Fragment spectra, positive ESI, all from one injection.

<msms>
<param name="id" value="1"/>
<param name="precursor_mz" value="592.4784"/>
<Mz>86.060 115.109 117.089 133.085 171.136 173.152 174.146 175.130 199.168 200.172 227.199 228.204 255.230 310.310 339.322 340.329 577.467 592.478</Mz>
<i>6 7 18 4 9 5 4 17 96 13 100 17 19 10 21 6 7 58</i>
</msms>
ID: Best ion formula, uncertain: C32H66NO8+. Another ion of the same compound would help confirm this. Estimated probability 0.78. Retention time: 8.7 min.
Peak assignments: 173.152 C10H21O2+ | 199.168 C12H23O2+ | 227.199 C14H27O2+ | 255.230 C16H31O2+ | 310.310 C20H40NO+ | 592.478 precursor

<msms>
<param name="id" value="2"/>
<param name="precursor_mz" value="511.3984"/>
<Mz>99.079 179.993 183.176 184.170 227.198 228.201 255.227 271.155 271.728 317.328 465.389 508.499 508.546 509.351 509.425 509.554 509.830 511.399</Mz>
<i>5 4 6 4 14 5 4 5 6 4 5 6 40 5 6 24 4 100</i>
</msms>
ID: Best ion formula, uncertain: C28H56NaO6+. This scan alone may not settle the call. Retention time: 8.7 min.

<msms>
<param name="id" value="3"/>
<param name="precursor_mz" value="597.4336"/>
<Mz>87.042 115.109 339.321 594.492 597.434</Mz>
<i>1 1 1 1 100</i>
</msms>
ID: Best ion formula, uncertain: C32H62NaO8+. Another ion of the same compound would help confirm this. Retention time: 8.7 min.

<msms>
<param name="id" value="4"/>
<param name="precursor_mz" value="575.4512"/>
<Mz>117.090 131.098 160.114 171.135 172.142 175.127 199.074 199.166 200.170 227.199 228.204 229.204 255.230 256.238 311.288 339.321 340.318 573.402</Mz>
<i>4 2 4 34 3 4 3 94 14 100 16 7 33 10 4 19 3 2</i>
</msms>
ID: The ion is C32H63O8+. This scan alone may not settle the call. Some main peaks are unassigned, so the spectrum may be mixed. Retention time: 8.7 min.

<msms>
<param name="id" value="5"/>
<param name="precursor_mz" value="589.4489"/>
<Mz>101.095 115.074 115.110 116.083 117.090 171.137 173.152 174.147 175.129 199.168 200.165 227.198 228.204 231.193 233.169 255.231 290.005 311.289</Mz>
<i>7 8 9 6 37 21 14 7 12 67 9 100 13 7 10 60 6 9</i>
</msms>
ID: Best ion formula, uncertain: C36H61O6+. This scan alone may not settle the call. Some main peaks are unassigned, so the spectrum may be mixed. Retention time: 8.7 min.

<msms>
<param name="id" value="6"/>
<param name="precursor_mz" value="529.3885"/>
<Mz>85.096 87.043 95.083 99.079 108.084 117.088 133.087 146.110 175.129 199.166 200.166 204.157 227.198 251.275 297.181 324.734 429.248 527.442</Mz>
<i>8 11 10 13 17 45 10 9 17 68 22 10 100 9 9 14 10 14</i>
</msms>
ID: Best ion formula, uncertain: C33H53O5+. This scan alone may not settle the call. Some main peaks are unassigned, so the spectrum may be mixed. Retention time: 8.8 min.

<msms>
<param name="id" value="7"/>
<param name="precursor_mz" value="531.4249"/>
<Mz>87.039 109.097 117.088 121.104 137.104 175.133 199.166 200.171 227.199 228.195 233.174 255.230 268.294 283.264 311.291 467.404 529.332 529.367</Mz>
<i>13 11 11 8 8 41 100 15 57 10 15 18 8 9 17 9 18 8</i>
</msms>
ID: Best ion formula, uncertain: C30H59O7+. Some main peaks are unassigned, so the spectrum may be mixed. Retention time: 8.8 min.

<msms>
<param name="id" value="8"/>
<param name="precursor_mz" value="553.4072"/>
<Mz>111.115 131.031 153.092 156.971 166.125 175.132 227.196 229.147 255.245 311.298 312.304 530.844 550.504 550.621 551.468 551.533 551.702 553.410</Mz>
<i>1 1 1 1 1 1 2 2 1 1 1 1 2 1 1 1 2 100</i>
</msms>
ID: The ion is C30H58NaO7+. Another ion of the same compound would help confirm this. Retention time: 8.8 min.

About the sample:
Organism: Homo sapiens
Mass spectrometer: maXis
Study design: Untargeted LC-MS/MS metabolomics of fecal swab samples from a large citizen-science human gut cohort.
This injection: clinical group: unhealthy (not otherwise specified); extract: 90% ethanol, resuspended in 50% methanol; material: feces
Study: AmericanGut3K dataset
Keywords: Fecal
MassIVE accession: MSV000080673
